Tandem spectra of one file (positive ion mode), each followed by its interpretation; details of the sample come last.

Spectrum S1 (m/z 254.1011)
strong (>30%): 87.0435 [C4H7O2+] 172.0962
medium (5-30%): 45.9180 88.0477 100.0757 [C5H10NO+] 101.0628 112.0745 173.1025 186.1114 198.0455
Assignment: C10H17NNaO5+; most likely C10H17NO5 as [M+Na]+. No structure assigned. Likely class: Carboxylic acids and derivatives. Estimated probability 0.77. It comes off at 12.9 min.
Candidates for C10H17NO5 [M+Na]+, with the chance of each: 2-[acetyl(2-acetyloxyethyl)amino]ethyl acetate, CC(=O)OCCN(CCOC(C)=O)C(C)=O 51%; none of these 49%

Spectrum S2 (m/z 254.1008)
strong (>30%): 87.0434 [C4H7O2+] 172.0981 [C8H14NO3+ loss of C2H3NaO2]
medium (5-30%): 88.0439 101.0596 [C5H9O2+] 112.0742 113.0773 114.0696 120.9930 173.0992 186.1107
Assignment: [M+Na]+ of C10H17NO5; best candidate, uncertain: 2-[acetyl(2-acetyloxyethyl)amino]ethyl acetate, CC(=O)OCCN(CCOC(C)=O)C(C)=O. Estimated probability 0.58. It comes off at 14.0 min.
Candidates for C10H17NO5 [M+Na]+, with the chance of each: 2-[acetyl(2-acetyloxyethyl)amino]ethyl acetate, CC(=O)OCCN(CCOC(C)=O)C(C)=O 58%; none of these 42%

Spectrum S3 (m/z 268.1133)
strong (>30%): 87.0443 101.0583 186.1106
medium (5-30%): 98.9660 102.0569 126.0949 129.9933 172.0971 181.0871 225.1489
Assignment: Small ions: 102.0569 C4H8NO2+, 87.0443 C4H7O2+. Formula: undetermined. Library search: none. It comes off at 13.6 min.

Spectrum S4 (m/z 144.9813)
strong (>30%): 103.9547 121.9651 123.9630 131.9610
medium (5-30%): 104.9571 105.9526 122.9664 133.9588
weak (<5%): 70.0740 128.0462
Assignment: Reads as inorganic or metal-containing ion. Estimated probability 0.80. It comes off at 14.0 min.

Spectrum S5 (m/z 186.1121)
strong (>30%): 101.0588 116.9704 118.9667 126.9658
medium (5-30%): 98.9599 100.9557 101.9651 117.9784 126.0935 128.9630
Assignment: Best ion formula, uncertain: C9H16NO3+. The call may need more than this one scan. Much of the strong signal is not assigned to this ion. It comes off at 13.3 min.

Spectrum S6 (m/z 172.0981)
strong (>30%): 87.0444 [C4H7O2+ loss of C4H7NO]
medium (5-30%): 88.0478 93.0525 112.0728 113.0340 119.0550 126.0879 130.0924 144.1042 172.0993
Assignment: Ion formula C8H14NO3+; adduct and structure open. This scan alone may not settle the call. Estimated probability 0.95. It comes off at 12.9 min.

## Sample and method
Source given for the study: environmental samples
Mass spectrometer: maXis
Preparation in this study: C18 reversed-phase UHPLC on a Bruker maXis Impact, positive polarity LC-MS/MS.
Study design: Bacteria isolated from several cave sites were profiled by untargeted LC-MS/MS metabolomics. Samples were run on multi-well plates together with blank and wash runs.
Setting: cave
Material: bacterial isolate
Project: Cave Bacteria Metabolic Profiling
Tags: Cave Bacteria
